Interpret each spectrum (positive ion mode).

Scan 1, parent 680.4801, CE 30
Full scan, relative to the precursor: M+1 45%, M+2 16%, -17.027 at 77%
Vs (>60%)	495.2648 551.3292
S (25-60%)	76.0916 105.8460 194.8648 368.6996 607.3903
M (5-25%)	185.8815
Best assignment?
Tentative composition C42H67NO4P+. A better scan would help confirm this. RT = 16.1 min

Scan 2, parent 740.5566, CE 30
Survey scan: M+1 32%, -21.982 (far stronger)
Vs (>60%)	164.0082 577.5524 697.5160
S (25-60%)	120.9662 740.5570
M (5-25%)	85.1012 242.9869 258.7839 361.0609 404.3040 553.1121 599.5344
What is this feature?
Tentative composition C40H80NNaO7P+. RT = 16.1 min

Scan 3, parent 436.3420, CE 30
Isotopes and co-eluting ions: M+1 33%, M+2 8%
Vs (>60%)	149.0233 [C8H5O3+]
M (5-25%)	50.9178 167.0331 [C8H7O4+] 217.2380 229.0155
Which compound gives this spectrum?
Tentative composition C26H46NO4+. Likely class: Benzene and substituted derivatives. (p = 0.90). RT = 16.1 min.
Chance of each structure for C26H42O4 [M+NH4]+: Dinonyl phthalate, CCCCCCCCCOC(=O)c1ccccc1C(=O)OCCCCCCCCC 0.18 | Octyl decyl phthalate, CCCCCCCCCCOC(=O)c1ccccc1C(=O)OCCCCCCCC 0.06 | 2-octadecoxycarbonylbenzoic acid, CCCCCCCCCCCCCCCCCCOC(=O)c1ccccc1C(=O)O 0.06 | none of these 0.70

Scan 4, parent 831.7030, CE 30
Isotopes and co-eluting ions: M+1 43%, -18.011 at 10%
Vs (>60%)	250.2530 [C17H32N+]
S (25-60%)	184.0726 [C9H12O4+•] 588.5698
M (5-25%)	238.2538 250.2843 268.2624 [C17H34NO+] 356.3543 576.5726 589.5753 590.5846 [C39H76NO2+] 606.5840 768.6209
W (<5%)	430.7392 551.0791
What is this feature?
Likely the lipid HexCer 41:1;O3 (C47H91NO9, [M+NH4]+). (p = 0.85). RT = 16.1 min

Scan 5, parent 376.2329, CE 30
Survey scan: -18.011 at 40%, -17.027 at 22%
Vs (>60%)	88.1123 [C5H14N+]
S (25-60%)	99.0435 [C5H7O2+] 111.0798 [C7H11O+] 329.9825
What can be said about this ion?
Tentative composition C18H34NO7+. A better scan would help confirm this. (p = 0.87). RT = 16.1 min

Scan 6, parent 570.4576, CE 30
Vs (>60%)	89.0595 [C4H9O2+] 133.0857 [C6H13O3+]
S (25-60%)	177.1124 [C8H17O4+]
M (5-25%)	61.9825 214.9540
What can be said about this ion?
C29H64NO9+; most likely C29H60O9 as [M+NH4]+. No structure assigned. (p = 0.72). RT = 16.1 min

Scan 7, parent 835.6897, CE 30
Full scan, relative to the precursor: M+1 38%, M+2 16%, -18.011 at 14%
Vs (>60%)	184.0731 [C5H15NO4P+]
Annotation?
Tentative composition C46H96N2O8P+. (p = 0.66). RT = 16.1 min

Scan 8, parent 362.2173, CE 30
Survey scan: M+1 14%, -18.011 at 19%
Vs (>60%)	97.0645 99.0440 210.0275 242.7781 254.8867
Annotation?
Ion formula C17H32NO7+; adduct and structure open. A better scan would help confirm this. Some main peaks are unassigned, so the spectrum may be mixed. RT = 16.1 min

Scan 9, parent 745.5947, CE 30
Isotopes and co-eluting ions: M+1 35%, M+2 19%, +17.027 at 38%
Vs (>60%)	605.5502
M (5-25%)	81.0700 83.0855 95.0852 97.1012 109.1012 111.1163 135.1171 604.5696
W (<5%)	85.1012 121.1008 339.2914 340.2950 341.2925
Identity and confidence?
Tentative composition C42H83NO7P+. The selected precursor is its M+1 isotope peak. (p = 0.55). RT = 16.1 min

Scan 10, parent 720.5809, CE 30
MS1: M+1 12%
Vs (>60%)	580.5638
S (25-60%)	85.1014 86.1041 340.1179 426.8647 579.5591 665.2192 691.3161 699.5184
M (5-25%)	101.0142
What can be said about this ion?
Tentative composition C40H81NO7P+. The selected precursor is its M+2 isotope peak. (p = 0.51). RT = 16.1 min

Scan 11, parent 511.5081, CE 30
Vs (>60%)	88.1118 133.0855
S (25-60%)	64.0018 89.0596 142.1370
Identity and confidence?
Tentative composition C33H67O3+. A better scan would help confirm this. (p = 0.76). RT = 16.1 min

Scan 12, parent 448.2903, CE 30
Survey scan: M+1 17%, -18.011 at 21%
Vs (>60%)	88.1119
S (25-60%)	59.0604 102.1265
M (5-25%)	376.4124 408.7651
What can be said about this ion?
By mass alone: 88.1119 C5H14N+, 59.0604 C2H7N2+. Formula: undetermined. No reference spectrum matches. RT = 16.1 min

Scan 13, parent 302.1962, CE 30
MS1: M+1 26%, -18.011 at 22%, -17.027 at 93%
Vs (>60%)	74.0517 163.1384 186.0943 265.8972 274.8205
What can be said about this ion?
Tentative composition C15H28NO5+. A better scan would help confirm this. Some main peaks are unassigned, so the spectrum may be mixed. RT = 16.1 min

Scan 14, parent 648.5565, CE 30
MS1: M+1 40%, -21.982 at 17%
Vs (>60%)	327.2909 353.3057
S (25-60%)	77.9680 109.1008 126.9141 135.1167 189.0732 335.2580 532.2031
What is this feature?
Tentative composition C40H74NO5+. RT = 16.2 min

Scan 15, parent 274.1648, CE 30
Vs (>60%)	221.1177 [C13H17O3+ (loss of 2 H2O + NH3)] 239.1282 [C13H19O4+ (loss of H2O + NH3)]
S (25-60%)	55.9031 111.0797 [C7H11O+]
Best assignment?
Tentative composition C13H24NO5+. (p = 0.88) The spectrum may be mixed. RT = 16.2 min

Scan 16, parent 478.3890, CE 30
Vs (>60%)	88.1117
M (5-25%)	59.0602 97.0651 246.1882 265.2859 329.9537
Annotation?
By mass alone: 88.1117 C5H14N+, 59.0602 C2H7N2+. Formula: undetermined. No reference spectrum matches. The spectrum may be mixed. RT = 16.2 min

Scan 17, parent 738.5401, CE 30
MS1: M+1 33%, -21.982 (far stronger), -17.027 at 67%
Vs (>60%)	164.0083 [C2H8NNaO4P+] 695.4977 [C38H73NaO7P+ (loss of C2H5N)]
S (25-60%)	120.9659 307.3000
M (5-25%)	81.0700 [C6H9+] 95.0853 [C7H11+] 97.0644 [C6H9O+] 121.1009 [C9H13+] 135.1162 [C10H15+] 145.9979 [C2H6NNaO3P+] 427.2229 575.5417 597.5241 738.5403 [C40H78NNaO7P+ (precursor)]
Annotation?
C40H78NNaO7P+; most likely C40H78NO7P as [M+Na]+. No structure assigned. Likely class: Glycerophospholipids. (p = 0.89). RT = 16.2 min

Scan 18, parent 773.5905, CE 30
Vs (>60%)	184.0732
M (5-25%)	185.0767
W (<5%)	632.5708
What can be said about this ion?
Tentative composition C43H83NO8P+. The spectrum may be mixed. RT = 16.2 min

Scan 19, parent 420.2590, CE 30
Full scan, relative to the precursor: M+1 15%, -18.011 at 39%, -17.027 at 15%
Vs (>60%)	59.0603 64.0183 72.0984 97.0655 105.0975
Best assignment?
Tentative composition C20H38NO8+. A better scan would help confirm this. Some main peaks are unassigned, so the spectrum may be mixed. RT = 16.2 min

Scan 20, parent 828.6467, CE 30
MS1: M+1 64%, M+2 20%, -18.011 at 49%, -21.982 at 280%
Vs (>60%)	184.0731 [C5H15NO4P+]
Identity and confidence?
C47H91NO8P+; most likely C47H90NO8P as [M+H]+. No structure assigned. Likely class: Glycerophospholipids. (p = 0.80). RT = 16.2 min

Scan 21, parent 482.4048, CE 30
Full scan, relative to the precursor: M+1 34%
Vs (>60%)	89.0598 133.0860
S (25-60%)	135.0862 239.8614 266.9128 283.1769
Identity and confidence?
C25H56NO7+; most likely C25H52O7 as [M+NH4]+. No structure assigned. Likely class: Organooxygen compounds. A better scan would help confirm this. (p = 0.84). RT = 16.2 min.
Chance of each structure for C25H52O7 [M+NH4]+: CCCCCCCCCCCCCOCCOCCOCCOCCOCCOCCO 0.22 | CCCCCCCCCCCC(C)OCCOCCOCCOCCOCCOCCO (in silico) 0.06 | none of these 0.72

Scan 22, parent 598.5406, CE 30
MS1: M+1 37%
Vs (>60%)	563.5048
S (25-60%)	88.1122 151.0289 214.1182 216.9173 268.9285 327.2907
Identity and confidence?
Tentative composition C36H72NO5+. RT = 16.2 min

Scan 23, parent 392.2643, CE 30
Vs (>60%)	149.0231 [C8H5O3+]
S (25-60%)	150.0263
M (5-25%)	57.0699 [C4H9+] 71.0855 [C5H11+] 88.1123 [C5H14N+] 167.0343 [C8H7O4+]
W (<5%)	123.0797
Which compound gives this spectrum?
Tentative composition C19H38NO7+. This ion alone may not settle the call. (p = 0.77) The spectrum may be mixed. RT = 16.2 min

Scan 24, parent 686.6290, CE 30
Vs (>60%)	113.0597 [C6H9O2+]
S (25-60%)	173.0810 [C8H13O4+] 367.3200 [C23H43O3+]
M (5-25%)	83.8922 97.1012 [C7H13+]
Best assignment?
Tentative composition C41H84NO6+. This ion alone may not settle the call. (p = 0.81) The spectrum may be mixed. RT = 16.2 min

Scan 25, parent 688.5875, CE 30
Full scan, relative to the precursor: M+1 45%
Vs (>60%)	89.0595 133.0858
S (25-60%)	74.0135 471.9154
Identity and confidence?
Ion formula C43H78NO5+; adduct and structure open. A better scan would help confirm this. (p = 0.91). RT = 16.2 min

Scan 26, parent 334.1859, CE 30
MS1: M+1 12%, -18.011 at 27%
Vs (>60%)	97.0645 [C6H9O+] 113.0589 [C6H9O2+]
S (25-60%)	101.0596 [C5H9O2+] 104.1314 255.0072
What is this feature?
Ion formula C15H28NO7+; adduct and structure open. A better scan would help confirm this. (p = 0.91). RT = 16.2 min

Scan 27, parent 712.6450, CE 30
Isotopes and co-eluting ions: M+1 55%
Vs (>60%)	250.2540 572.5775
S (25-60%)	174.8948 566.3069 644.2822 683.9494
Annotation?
Tentative composition C43H86NO6+. A better scan would help confirm this. RT = 16.2 min

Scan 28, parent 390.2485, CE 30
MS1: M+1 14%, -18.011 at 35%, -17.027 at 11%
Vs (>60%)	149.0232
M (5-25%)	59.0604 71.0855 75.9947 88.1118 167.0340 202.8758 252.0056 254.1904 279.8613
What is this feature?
By mass alone: 88.1118 C5H14N+, 71.0855 C5H11+, 59.0604 C2H7N2+. Formula: undetermined. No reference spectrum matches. RT = 16.2 min

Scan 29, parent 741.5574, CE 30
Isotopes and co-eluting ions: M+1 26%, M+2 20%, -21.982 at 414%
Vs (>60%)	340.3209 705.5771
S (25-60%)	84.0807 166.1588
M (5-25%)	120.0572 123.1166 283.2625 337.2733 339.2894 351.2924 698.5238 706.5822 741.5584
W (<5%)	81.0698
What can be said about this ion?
Tentative composition C40H80NNaO7P+. The selected precursor is its M+1 isotope peak. (p = 0.70). RT = 16.2 min

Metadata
Species: Caenorhabditis elegans
Acquired on: Thermo Orbitrap ID-X Tribrid
This injection: time: day 1 adult; medium: NGM plates with OP50, 51 mM NaCl; method: positive mode lipidomics, C18; genotype: osm-8(dr170) ptr-23(dr180) double mutant; material: whole worms (day 1 adults); chromatography: Reversed phase; Thermo Accucore Vanquish C18+ UHPLC (100 x 2.1mm, 1.5um)
Project: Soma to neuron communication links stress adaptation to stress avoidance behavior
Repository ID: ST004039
